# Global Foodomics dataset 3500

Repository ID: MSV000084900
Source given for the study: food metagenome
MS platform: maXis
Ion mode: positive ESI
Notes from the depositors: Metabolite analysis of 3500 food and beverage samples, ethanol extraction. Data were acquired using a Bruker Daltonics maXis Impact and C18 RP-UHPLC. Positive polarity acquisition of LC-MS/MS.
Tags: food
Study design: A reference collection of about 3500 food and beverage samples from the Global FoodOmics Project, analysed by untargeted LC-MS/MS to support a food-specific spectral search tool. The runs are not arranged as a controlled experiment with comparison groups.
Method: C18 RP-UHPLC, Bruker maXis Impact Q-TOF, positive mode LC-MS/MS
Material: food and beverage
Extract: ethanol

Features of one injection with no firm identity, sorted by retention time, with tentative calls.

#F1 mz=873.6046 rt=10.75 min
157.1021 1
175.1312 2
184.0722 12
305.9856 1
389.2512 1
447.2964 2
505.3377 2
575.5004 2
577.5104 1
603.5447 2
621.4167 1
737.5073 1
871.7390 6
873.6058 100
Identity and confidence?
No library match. Formula: undetermined. Fragments with one fitting formula: 157.1021 C12H13+.

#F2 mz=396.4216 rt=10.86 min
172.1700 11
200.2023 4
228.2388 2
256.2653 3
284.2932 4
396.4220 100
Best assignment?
Composition C26H54NO+; not identified further. A better scan would help confirm this. Estimated probability 0.95.
Peaks: m/z 172.1700 C10H22NO+ | m/z 200.2023 C12H26NO+ | m/z 256.2653 C16H34NO+ | m/z 284.2932 C18H38NO+ | m/z 396.4220 C26H54NO+ precursor
Structure candidates for C26H53NO [M+H]+, most likely first: N-hexadecyldecanamide, CCCCCCCCCCCCCCCCNC(=O)CCCCCCCCC, p=32% | N-decylhexadecanamide, CCCCCCCCCCCCCCCC(=O)NCCCCCCCCCC, p=16% | CC(C)(C)CCCCCC(=O)NC(CC(C)(C)C)(CC(C)(C)C)CC(C)(C)C, p=3% | something else, p=49%

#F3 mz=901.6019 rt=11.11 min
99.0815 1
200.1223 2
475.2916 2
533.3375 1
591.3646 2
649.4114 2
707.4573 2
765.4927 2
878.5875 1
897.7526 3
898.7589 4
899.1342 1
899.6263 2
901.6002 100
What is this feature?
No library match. Formula: undetermined. Fragments with one fitting formula: 99.0815 C6H11O+.
